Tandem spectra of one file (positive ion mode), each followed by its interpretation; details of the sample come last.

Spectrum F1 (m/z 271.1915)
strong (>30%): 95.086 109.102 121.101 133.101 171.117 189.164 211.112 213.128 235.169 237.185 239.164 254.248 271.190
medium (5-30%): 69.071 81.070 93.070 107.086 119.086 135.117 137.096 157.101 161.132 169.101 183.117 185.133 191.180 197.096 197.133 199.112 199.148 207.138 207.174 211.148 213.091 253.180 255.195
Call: C15H27O4+; most likely C15H26O4 as [M+H]+. No structure assigned. Confidence 0.94. RT 9.0 min.
Annotated peaks: 69.071 C5H9+; 81.070 C6H9+; 93.070 C7H9+; 95.086 C7H11+; 107.086 C8H11+; 109.102 C8H13+; 119.086 C9H11+; 121.101 C9H13+; 133.101 C10H13+; 135.117 C10H15+; 137.096 C9H13O+; 157.101 C12H13+; 161.132 C12H17+; 169.101 C13H13+; 171.117 C13H15+; 183.117 C14H15+ (loss of CH12O4); 185.133 C14H17+ (loss of CH10O4); 189.164 C14H21+ (loss of CH6O4); 191.180 C14H23+ (loss of CH4O4); 199.148 C15H19+ (loss of H8O4); 207.138 C13H19O2+ (loss of C2H8O2); 207.174 C14H23O+ (loss of CH2O2 + H2O); 235.169 C15H23O2+ (loss of 2 H2O); 239.164 C14H23O3+ (loss of CH4O); 253.180 C15H25O3+ (loss of H2O); 271.190 C15H27O4+ precursor

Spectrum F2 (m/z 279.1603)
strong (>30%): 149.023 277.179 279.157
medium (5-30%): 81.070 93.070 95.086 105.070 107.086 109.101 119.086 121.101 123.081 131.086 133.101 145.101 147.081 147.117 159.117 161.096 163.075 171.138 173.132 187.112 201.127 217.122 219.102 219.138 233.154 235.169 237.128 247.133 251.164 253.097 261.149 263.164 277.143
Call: Mass differences fit H2O to 261.149, CH4O to 247.133, CO2 to 235.169, C2H4O2 to 219.138. Small ions: 173.132 C13H17+, 159.117 C12H15+, 147.117 C11H15+, 145.101 C11H13+, 133.101 C10H13+, 131.086 C10H11+, 121.101 C9H13+, 119.086 C9H11+, 109.101 C8H13+, 107.086 C8H11+, 105.070 C8H9+, 95.086 C7H11+, 93.070 C7H9+, 81.070 C6H9+. No formula scored well. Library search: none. RT 9.0 min.

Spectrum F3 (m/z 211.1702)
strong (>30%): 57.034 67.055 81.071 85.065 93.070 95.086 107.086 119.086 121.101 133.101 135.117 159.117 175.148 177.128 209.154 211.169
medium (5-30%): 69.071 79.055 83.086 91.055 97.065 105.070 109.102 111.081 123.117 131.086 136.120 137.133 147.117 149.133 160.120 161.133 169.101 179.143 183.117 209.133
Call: C13H23O2+; most likely C13H22O2 as [M+H]+. No structure assigned. Confidence 0.84. RT 9.0 min.
Annotated peaks: 57.034 C3H5O+; 67.055 C5H7+; 69.071 C5H9+; 79.055 C6H7+; 81.071 C6H9+; 83.086 C6H11+; 85.065 C5H9O+; 91.055 C7H7+; 93.070 C7H9+; 95.086 C7H11+; 97.065 C6H9O+; 105.070 C8H9+; 107.086 C8H11+; 109.102 C8H13+; 111.081 C7H11O+; 121.101 C9H13+ (loss of C4H10O2); 123.117 C9H15+ (loss of C4H8O2); 131.086 C10H11+ (loss of C3H12O2); 133.101 C10H13+ (loss of C3H10O2); 135.117 C10H15+ (loss of C3H8O2); 137.133 C10H17+ (loss of C3H6O2); 147.117 C11H15+ (loss of C2H8O2); 149.133 C11H17+ (loss of C2H6O2); 159.117 C12H15+ (loss of CH8O2); 161.133 C12H17+ (loss of CH6O2); 175.148 C13H19+ (loss of 2 H2O); 177.128 C12H17O+ (loss of CH6O); 179.143 C12H19O+ (loss of CH4O); 211.169 C13H23O2+ precursor

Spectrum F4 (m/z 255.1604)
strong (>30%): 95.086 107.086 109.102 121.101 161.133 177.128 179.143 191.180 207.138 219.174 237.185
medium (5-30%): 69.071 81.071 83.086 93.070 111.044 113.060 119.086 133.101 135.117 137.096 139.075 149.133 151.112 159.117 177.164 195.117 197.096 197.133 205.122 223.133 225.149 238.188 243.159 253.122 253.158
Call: Ion formula probably C14H23O4+. Confidence 0.58. RT 9.0 min.
Possible structures for C14H22O4 [M+H]+ (probability): aspergillide A, CC1CCCC=CC2CCC(O)C(CC(=O)O1)O2: 0.12; COC(=O)C1C(=O)OC(C)(C)C2CCC(C)CC12: 0.04; CC(=O)OCC1C(C)C=CC(C)C1COC(C)=O: 0.03; none of these: 0.81
Annotated peaks: 69.071 C5H9+; 81.071 C6H9+; 83.086 C6H11+; 93.070 C7H9+; 95.086 C7H11+; 107.086 C8H11+; 109.102 C8H13+; 111.044 C6H7O2+; 113.060 C6H9O2+; 119.086 C9H11+; 121.101 C9H13+; 133.101 C10H13+; 135.117 C10H15+; 137.096 C9H13O+; 139.075 C8H11O2+; 149.133 C11H17+; 151.112 C10H15O+; 159.117 C12H15+ (loss of C2H8O4); 161.133 C12H17+ (loss of C2H6O4); 177.128 C12H17O+ (loss of C2H6O3); 177.164 C13H21+ (loss of CH2O4); 179.143 C12H19O+ (loss of C2H4O3); 205.122 C13H17O2+ (loss of CH6O2); 207.138 C13H19O2+ (loss of CH4O2); 223.133 C13H19O3+ (loss of CH4O); 225.149 C13H21O3+ (loss of CH2O)

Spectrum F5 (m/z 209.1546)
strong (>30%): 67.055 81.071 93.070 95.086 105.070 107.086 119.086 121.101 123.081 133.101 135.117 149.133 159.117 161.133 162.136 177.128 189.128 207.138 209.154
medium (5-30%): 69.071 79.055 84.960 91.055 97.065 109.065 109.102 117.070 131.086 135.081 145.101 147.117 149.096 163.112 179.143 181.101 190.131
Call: Ion formula C13H21O2+; adduct and structure open. Confidence 1.00. RT 9.0 min.
Annotated peaks: 67.055 C5H7+; 69.071 C5H9+; 79.055 C6H7+; 81.071 C6H9+; 91.055 C7H7+; 93.070 C7H9+; 95.086 C7H11+; 97.065 C6H9O+; 105.070 C8H9+; 107.086 C8H11+; 109.065 C7H9O+; 109.102 C8H13+; 119.086 C9H11+ (loss of C4H10O2); 121.101 C9H13+ (loss of C4H8O2); 123.081 C8H11O+ (loss of C5H10O); 131.086 C10H11+ (loss of C3H10O2); 133.101 C10H13+ (loss of C3H8O2); 135.081 C9H11O+ (loss of C4H10O); 135.117 C10H15+ (loss of C3H6O2); 145.101 C11H13+ (loss of C2H8O2); 147.117 C11H15+ (loss of C2H6O2); 149.096 C10H13O+ (loss of C3H8O); 149.133 C11H17+ (loss of C2H4O2); 159.117 C12H15+ (loss of CH6O2); 161.133 C12H17+ (loss of CH4O2); 163.112 C11H15O+ (loss of C2H6O); 177.128 C12H17O+ (loss of CH4O); 179.143 C12H19O+ (loss of CH2O); 209.154 C13H21O2+ precursor

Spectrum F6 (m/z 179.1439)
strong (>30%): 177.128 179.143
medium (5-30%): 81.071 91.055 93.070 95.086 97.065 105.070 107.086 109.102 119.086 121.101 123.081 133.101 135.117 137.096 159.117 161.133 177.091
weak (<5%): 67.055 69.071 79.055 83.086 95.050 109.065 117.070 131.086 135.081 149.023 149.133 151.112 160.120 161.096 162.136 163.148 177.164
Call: Ion formula C12H19O+; adduct and structure open. Confidence 1.00. RT 9.0 min.
Annotated peaks: 67.055 C5H7+; 69.071 C5H9+; 79.055 C6H7+; 81.071 C6H9+ (loss of C6H10O); 83.086 C6H11+ (loss of C6H8O); 91.055 C7H7+ (loss of C5H12O); 93.070 C7H9+ (loss of C5H10O); 95.050 C6H7O+ (loss of C6H12); 95.086 C7H11+ (loss of C5H8O); 97.065 C6H9O+ (loss of C6H10); 105.070 C8H9+ (loss of C4H10O); 107.086 C8H11+ (loss of C4H8O); 109.065 C7H9O+ (loss of C5H10); 109.102 C8H13+ (loss of C4H6O); 117.070 C9H9+ (loss of C3H10O); 119.086 C9H11+ (loss of C3H8O); 121.101 C9H13+ (loss of C3H6O); 123.081 C8H11O+ (loss of C4H8); 131.086 C10H11+ (loss of C2H8O); 133.101 C10H13+ (loss of C2H6O); 135.081 C9H11O+ (loss of C3H8); 135.117 C10H15+ (loss of C2H4O); 137.096 C9H13O+ (loss of C3H6); 149.133 C11H17+ (loss of CH2O); 151.112 C10H15O+ (loss of C2H4); 161.133 C12H17+ (loss of H2O); 179.143 C12H19O+ precursor

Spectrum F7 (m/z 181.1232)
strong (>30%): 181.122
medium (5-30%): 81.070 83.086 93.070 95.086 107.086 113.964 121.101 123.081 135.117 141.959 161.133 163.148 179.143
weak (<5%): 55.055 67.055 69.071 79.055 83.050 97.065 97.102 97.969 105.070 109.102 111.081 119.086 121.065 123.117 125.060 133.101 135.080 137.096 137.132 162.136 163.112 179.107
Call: C11H17O2+; most likely C11H16O2 as [M+H]+. No structure assigned. Confidence 0.90. RT 9.0 min.
Annotated peaks: 55.055 C4H7+; 67.055 C5H7+; 69.071 C5H9+; 79.055 C6H7+; 81.070 C6H9+; 83.050 C5H7O+ (loss of C6H10O); 83.086 C6H11+ (loss of C5H6O2); 93.070 C7H9+ (loss of C4H8O2); 95.086 C7H11+ (loss of C4H6O2); 97.065 C6H9O+ (loss of C5H8O); 97.102 C7H13+ (loss of C4H4O2); 105.070 C8H9+ (loss of C3H8O2); 107.086 C8H11+ (loss of C3H6O2); 109.102 C8H13+ (loss of C3H4O2); 111.081 C7H11O+ (loss of C4H6O); 119.086 C9H11+ (loss of C2H6O2); 121.065 C8H9O+ (loss of C3H8O); 121.101 C9H13+ (loss of C2H4O2); 123.081 C8H11O+ (loss of C3H6O); 123.117 C9H15+ (loss of C2H2O2); 125.060 C7H9O2+ (loss of C4H8); 133.101 C10H13+ (loss of CH4O2); 135.080 C9H11O+ (loss of C2H6O); 135.117 C10H15+ (loss of CH2O2); 137.096 C9H13O+ (loss of C2H4O); 137.132 C10H17+ (loss of CO2); 163.112 C11H15O+ (loss of H2O); 181.122 C11H17O2+ precursor

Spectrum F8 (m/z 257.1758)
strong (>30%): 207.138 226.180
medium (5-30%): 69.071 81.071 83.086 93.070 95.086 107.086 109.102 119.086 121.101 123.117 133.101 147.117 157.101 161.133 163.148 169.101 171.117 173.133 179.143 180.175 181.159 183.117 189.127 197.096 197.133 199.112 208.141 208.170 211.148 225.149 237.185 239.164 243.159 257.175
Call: Ion formula probably C14H25O4+. Confidence 0.82. RT 9.0 min.
Annotated peaks: 69.071 C5H9+; 81.071 C6H9+; 83.086 C6H11+; 93.070 C7H9+; 95.086 C7H11+; 107.086 C8H11+; 109.102 C8H13+; 119.086 C9H11+; 121.101 C9H13+; 123.117 C9H15+; 133.101 C10H13+; 147.117 C11H15+; 157.101 C12H13+; 161.133 C12H17+ (loss of C2H8O4); 163.148 C12H19+ (loss of C2H6O4); 169.101 C13H13+ (loss of CH12O4); 171.117 C13H15+ (loss of CH10O4); 173.133 C13H17+ (loss of CH8O4); 179.143 C12H19O+ (loss of C2H6O3); 181.159 C12H21O+ (loss of C2H4O3); 189.127 C13H17O+ (loss of CH8O3); 207.138 C13H19O2+ (loss of CH6O2); 225.149 C13H21O3+ (loss of CH4O); 239.164 C14H23O3+ (loss of H2O); 243.159 C13H23O4+ (loss of CH2); 257.175 C14H25O4+ precursor

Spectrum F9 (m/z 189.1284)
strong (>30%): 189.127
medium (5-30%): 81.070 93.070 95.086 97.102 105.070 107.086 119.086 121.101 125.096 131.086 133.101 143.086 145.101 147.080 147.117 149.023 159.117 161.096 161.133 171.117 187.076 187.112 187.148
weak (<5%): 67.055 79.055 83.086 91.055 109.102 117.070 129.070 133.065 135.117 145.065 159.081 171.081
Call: Ion formula C13H17O+; adduct and structure open. Confidence 0.99. RT 9.0 min.
Annotated peaks: 67.055 C5H7+; 79.055 C6H7+; 81.070 C6H9+; 83.086 C6H11+; 91.055 C7H7+ (loss of C6H10O); 93.070 C7H9+ (loss of C6H8O); 95.086 C7H11+ (loss of C6H6O); 97.102 C7H13+ (loss of C6H4O); 105.070 C8H9+ (loss of C5H8O); 107.086 C8H11+ (loss of C5H6O); 109.102 C8H13+ (loss of C5H4O); 117.070 C9H9+ (loss of C4H8O); 119.086 C9H11+ (loss of C4H6O); 121.101 C9H13+ (loss of C4H4O); 125.096 C8H13O+ (loss of C5H4); 129.070 C10H9+ (loss of C3H8O); 131.086 C10H11+ (loss of C3H6O); 133.065 C9H9O+ (loss of C4H8); 133.101 C10H13+ (loss of C3H4O); 135.117 C10H15+ (loss of C3H2O); 143.086 C11H11+ (loss of C2H6O); 145.065 C10H9O+ (loss of C3H8); 145.101 C11H13+ (loss of C2H4O); 147.080 C10H11O+ (loss of C3H6); 147.117 C11H15+ (loss of C2H2O); 159.081 C11H11O+ (loss of C2H6); 159.117 C12H15+ (loss of CH2O); 161.096 C11H13O+ (loss of C2H4); 161.133 C12H17+ (loss of CO); 171.117 C13H15+ (loss of H2O); 189.127 C13H17O+ precursor

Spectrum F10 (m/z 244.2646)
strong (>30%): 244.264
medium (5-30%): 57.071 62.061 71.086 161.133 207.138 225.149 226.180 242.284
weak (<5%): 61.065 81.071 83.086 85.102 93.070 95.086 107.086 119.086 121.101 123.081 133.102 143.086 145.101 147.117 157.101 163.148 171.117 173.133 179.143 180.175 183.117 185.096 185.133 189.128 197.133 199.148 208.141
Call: Ion formula C15H34NO+; adduct and structure open. RT 9.0 min.

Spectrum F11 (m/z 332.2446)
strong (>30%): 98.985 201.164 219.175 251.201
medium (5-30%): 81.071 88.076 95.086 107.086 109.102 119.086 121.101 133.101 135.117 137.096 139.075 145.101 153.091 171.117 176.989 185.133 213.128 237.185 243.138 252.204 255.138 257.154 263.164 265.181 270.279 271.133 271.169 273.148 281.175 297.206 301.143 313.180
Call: C17H34NO5+; most likely C17H30O5 as [M+NH4]+. No structure assigned. Confidence 0.84. RT 9.2 min.
Annotated peaks: 81.071 C6H9+; 95.086 C7H11+; 107.086 C8H11+; 109.102 C8H13+; 119.086 C9H11+; 121.101 C9H13+; 133.101 C10H13+; 135.117 C10H15+; 137.096 C9H13O+; 139.075 C8H11O2+; 145.101 C11H13+; 153.091 C9H13O2+; 171.117 C13H15+; 185.133 C14H17+; 201.164 C15H21+; 219.175 C15H23O+; 237.185 C15H25O2+ (loss of C2H9NO3); 251.201 C16H27O2+ (loss of CH7NO3); 265.181 C16H25O3+ (loss of CH9NO2); 297.206 C17H29O4+ (loss of H2O + NH3)

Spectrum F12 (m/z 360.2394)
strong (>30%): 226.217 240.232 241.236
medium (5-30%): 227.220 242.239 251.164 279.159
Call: Ion formula C18H34NO6+; adduct and structure open. RT 9.0 min.

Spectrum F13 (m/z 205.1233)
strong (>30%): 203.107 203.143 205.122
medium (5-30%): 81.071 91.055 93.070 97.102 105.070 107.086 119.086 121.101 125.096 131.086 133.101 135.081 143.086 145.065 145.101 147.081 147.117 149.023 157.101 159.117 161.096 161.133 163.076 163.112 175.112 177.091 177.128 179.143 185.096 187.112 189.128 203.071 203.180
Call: Ion formula C13H17O2+; adduct and structure open. Confidence 0.99. RT 9.1 min.
Annotated peaks: 81.071 C6H9+; 91.055 C7H7+; 93.070 C7H9+; 97.102 C7H13+; 105.070 C8H9+; 107.086 C8H11+ (loss of C5H6O2); 119.086 C9H11+ (loss of C4H6O2); 121.101 C9H13+ (loss of C4H4O2); 125.096 C8H13O+ (loss of C5H4O); 131.086 C10H11+ (loss of C3H6O2); 133.101 C10H13+ (loss of C3H4O2); 135.081 C9H11O+ (loss of C4H6O); 143.086 C11H11+ (loss of C2H6O2); 145.065 C10H9O+ (loss of C3H8O); 145.101 C11H13+ (loss of C2H4O2); 147.081 C10H11O+ (loss of C3H6O); 147.117 C11H15+ (loss of C2H2O2); 157.101 C12H13+ (loss of CH4O2); 159.117 C12H15+ (loss of CH2O2); 161.096 C11H13O+ (loss of C2H4O); 161.133 C12H17+ (loss of CO2); 163.076 C10H11O2+ (loss of C3H6); 163.112 C11H15O+ (loss of C2H2O); 175.112 C12H15O+ (loss of CH2O); 177.091 C11H13O2+ (loss of C2H4); 177.128 C12H17O+ (loss of CO); 187.112 C13H15O+ (loss of H2O); 205.122 C13H17O2+ precursor

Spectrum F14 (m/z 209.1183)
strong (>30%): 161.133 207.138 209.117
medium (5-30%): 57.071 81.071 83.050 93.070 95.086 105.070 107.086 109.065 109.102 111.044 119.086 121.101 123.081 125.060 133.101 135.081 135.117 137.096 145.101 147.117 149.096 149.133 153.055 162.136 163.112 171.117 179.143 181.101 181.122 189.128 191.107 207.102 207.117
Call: Ion formula C12H17O3+; adduct and structure open. Confidence 0.99. RT 9.1 min.
Annotated peaks: 57.071 C4H9+; 81.071 C6H9+; 83.050 C5H7O+; 93.070 C7H9+; 95.086 C7H11+; 105.070 C8H9+; 107.086 C8H11+; 109.065 C7H9O+; 109.102 C8H13+; 111.044 C6H7O2+ (loss of C6H10O); 119.086 C9H11+ (loss of C3H6O3); 121.101 C9H13+ (loss of C3H4O3); 123.081 C8H11O+ (loss of C4H6O2); 125.060 C7H9O2+ (loss of C5H8O); 133.101 C10H13+ (loss of C2H4O3); 135.081 C9H11O+ (loss of C3H6O2); 135.117 C10H15+ (loss of C2H2O3); 137.096 C9H13O+ (loss of C3H4O2); 145.101 C11H13+ (loss of CH2O2 + H2O); 147.117 C11H15+ (loss of CH2O3); 149.096 C10H13O+ (loss of C2H4O2); 153.055 C8H9O3+ (loss of C4H8); 163.112 C11H15O+ (loss of CH2O2); 181.122 C11H17O2+ (loss of CO); 191.107 C12H15O2+ (loss of H2O); 209.117 C12H17O3+ precursor

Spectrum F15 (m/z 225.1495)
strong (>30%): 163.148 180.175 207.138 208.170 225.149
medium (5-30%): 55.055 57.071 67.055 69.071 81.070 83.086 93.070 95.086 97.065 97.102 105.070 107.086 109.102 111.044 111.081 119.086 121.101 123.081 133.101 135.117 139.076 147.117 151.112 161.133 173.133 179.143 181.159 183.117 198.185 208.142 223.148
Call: C13H21O3+; most likely C13H20O3 as [M+H]+. No structure assigned. Confidence 0.83. RT 9.0 min.
Annotated peaks: 55.055 C4H7+; 57.071 C4H9+; 67.055 C5H7+; 69.071 C5H9+; 81.070 C6H9+; 83.086 C6H11+; 93.070 C7H9+; 95.086 C7H11+; 97.065 C6H9O+; 97.102 C7H13+; 105.070 C8H9+; 107.086 C8H11+; 109.102 C8H13+; 111.044 C6H7O2+; 111.081 C7H11O+; 119.086 C9H11+; 121.101 C9H13+; 123.081 C8H11O+; 133.101 C10H13+ (loss of C3H8O3); 135.117 C10H15+ (loss of C3H6O3); 139.076 C8H11O2+ (loss of C5H10O); 147.117 C11H15+ (loss of C2H6O3); 151.112 C10H15O+ (loss of C3H6O2); 161.133 C12H17+ (loss of CH2O2 + H2O); 163.148 C12H19+ (loss of CH2O3); 179.143 C12H19O+ (loss of CH2O2); 181.159 C12H21O+ (loss of CO2); 207.138 C13H19O2+ (loss of H2O); 225.149 C13H21O3+ precursor

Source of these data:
Listed for the study as a whole: Synechococcus, environmental samples
Mass spectrometer: Q Exactive HF-X
Preparation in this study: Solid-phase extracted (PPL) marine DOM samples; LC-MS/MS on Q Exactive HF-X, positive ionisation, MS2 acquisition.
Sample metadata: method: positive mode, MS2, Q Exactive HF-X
Title: DOM Interlab-LCMS 2021 - lab 18
